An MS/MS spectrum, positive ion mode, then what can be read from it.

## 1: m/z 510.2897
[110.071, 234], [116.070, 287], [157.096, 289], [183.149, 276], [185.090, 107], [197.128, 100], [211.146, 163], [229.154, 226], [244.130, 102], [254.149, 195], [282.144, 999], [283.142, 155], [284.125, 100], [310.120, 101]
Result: Fragments with one fitting formula: 116.070 C5H10NO2+. Retention 254 s.

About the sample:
Source given for the study: environmental samples
Mass spectrometer: maXis
Preparation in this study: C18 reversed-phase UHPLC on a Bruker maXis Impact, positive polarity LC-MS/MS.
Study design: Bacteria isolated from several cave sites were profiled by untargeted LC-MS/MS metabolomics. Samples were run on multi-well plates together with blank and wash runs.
Material: bacterial isolate
Setting: cave
Data set: Cave Bacteria Metabolic Profiling
MassIVE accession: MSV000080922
